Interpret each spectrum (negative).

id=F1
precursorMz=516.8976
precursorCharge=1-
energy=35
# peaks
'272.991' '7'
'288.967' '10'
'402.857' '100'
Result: Reads as inorganic or metal-containing ion. Confidence 0.65. Retention 585 s.

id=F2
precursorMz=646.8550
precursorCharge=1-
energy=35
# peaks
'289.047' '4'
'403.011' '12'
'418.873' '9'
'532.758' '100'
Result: Reads as inorganic or metal-containing ion. Confidence 0.65. Retention 578 s.

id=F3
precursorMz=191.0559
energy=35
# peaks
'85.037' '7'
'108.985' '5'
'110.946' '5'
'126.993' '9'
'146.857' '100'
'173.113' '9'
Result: Best ion formula, uncertain: C7H11O6-. Some main peaks are unassigned, so the spectrum may be mixed. Retention 521 s.

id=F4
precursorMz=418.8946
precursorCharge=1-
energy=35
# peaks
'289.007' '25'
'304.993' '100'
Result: Reads as inorganic or metal-containing ion. This scan alone may not settle the call. Confidence 0.78. Retention 586 s.

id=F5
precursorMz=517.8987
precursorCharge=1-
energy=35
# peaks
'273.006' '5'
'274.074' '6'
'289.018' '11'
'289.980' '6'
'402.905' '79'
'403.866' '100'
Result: Reads as inorganic or metal-containing ion. Confidence 0.65. Retention 567 s.

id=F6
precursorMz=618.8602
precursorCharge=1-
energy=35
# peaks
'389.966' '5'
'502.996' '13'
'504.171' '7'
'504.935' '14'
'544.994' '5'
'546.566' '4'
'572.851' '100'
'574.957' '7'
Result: Reads as inorganic or metal-containing ion. Confidence 0.65. Retention 600 s.

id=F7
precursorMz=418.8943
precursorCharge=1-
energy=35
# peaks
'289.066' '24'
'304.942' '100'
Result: Reads as inorganic or metal-containing ion. Confidence 0.65. Retention 562 s.

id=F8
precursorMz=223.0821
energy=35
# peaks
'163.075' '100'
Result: Best ion formula, uncertain: C8H15O7-. This scan alone may not settle the call. Some main peaks are unassigned, so the spectrum may be mixed. Retention 542 s.

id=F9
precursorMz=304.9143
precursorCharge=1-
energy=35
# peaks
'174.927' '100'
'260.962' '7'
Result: Reads as inorganic or metal-containing ion. Confidence 0.65. Retention 602 s.

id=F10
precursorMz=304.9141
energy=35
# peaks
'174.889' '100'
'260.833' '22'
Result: Reads as inorganic or metal-containing ion. Confidence 0.65. Retention 554 s.

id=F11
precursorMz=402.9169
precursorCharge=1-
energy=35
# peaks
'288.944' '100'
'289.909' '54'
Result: Reads as inorganic or metal-containing ion. Confidence 0.65. Retention 598 s.

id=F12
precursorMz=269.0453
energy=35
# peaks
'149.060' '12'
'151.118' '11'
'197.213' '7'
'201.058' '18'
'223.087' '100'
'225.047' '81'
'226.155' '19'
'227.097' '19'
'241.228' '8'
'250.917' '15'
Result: Best ion formula, uncertain: C15H9O5-. This scan alone may not settle the call. Some main peaks are unassigned, so the spectrum may be mixed. Retention 542 s.

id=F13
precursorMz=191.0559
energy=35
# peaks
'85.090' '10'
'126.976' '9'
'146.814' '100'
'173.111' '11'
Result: Best ion formula, uncertain: C7H11O6-. Some main peaks are unassigned, so the spectrum may be mixed. The spectrum may be mixed. Retention 543 s.

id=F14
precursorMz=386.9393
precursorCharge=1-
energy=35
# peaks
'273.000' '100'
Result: Reads as inorganic or metal-containing ion. This scan alone may not settle the call. Confidence 0.78. Retention 562 s.

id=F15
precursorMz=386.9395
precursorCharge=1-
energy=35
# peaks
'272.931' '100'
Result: Reads as inorganic or metal-containing ion. This scan alone may not settle the call. Confidence 0.78. Retention 589 s.

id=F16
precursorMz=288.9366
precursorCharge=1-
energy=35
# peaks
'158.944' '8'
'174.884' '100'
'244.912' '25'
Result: Reads as inorganic or metal-containing ion. This scan alone may not settle the call. Confidence 0.78. Retention 559 s.

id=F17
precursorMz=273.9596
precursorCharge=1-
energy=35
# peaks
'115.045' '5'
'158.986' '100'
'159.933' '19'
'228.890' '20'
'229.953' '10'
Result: Reads as inorganic or metal-containing ion. Confidence 0.65. Retention 600 s.

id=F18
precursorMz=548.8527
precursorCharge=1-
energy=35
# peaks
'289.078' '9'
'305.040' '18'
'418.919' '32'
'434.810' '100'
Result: Reads as inorganic or metal-containing ion. Confidence 0.65. Retention 599 s.

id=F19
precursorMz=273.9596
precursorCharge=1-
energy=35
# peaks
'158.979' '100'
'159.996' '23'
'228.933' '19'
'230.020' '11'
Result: Reads as inorganic or metal-containing ion. This scan alone may not settle the call. Confidence 0.78. Retention 575 s.

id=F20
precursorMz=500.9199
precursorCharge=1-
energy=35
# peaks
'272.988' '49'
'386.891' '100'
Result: Reads as inorganic or metal-containing ion. This scan alone may not settle the call. Confidence 0.78. Retention 594 s.

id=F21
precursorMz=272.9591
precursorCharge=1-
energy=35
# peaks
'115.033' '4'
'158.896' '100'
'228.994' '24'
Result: Reads as inorganic or metal-containing ion. Confidence 0.65. Retention 583 s.

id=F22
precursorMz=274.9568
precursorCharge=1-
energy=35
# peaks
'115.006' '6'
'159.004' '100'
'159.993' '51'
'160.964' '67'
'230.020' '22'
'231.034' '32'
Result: Reads as inorganic or metal-containing ion. This scan alone may not settle the call. Confidence 0.78. Retention 593 s.

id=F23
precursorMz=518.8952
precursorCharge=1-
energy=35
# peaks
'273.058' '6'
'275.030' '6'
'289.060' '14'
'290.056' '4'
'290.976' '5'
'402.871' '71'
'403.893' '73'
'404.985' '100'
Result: Reads as inorganic or metal-containing ion. Confidence 0.65. Retention 566 s.

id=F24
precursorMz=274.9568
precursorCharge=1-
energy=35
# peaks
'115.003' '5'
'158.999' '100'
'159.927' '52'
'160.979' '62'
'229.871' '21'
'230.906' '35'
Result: Reads as inorganic or metal-containing ion. Confidence 0.65. Retention 571 s.

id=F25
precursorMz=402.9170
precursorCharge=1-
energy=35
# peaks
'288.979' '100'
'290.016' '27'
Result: Reads as inorganic or metal-containing ion. Confidence 0.80. Retention 573 s.

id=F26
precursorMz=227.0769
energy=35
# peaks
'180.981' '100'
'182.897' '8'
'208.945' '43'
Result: Best ion formula, uncertain: C7H15O8-. This scan alone may not settle the call. Some main peaks are unassigned, so the spectrum may be mixed. Retention 511 s.

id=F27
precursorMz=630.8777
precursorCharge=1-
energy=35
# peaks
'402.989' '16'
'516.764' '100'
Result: Reads as inorganic or metal-containing ion. Confidence 0.65. Retention 578 s.

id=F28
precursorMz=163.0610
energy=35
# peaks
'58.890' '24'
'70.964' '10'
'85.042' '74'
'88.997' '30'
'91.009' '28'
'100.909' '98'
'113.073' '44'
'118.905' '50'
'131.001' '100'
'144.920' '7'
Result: Best ion formula, uncertain: C6H11O5-. Some main peaks are unassigned, so the spectrum may be mixed. Retention 512 s.

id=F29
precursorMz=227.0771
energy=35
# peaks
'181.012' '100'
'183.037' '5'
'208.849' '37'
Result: Ion formula C7H15O8-; adduct and structure open. This scan alone may not settle the call. Some main peaks are unassigned, so the spectrum may be mixed. Retention 533 s.

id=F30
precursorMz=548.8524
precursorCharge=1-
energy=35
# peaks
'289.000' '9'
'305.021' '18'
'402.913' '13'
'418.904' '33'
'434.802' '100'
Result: Reads as inorganic or metal-containing ion. Confidence 0.80. Retention 574 s.

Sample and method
Listed for the study as a whole: Petroselinum crispum, blank sample
Mass spectrometer: LTQ-FT (Thermo Fisher Scientific)
Run details: tissue: shoot; treatment: greenhouse grown, 34S labeled; cultivar: Paramount
Project: LC-MS analysis of parsley
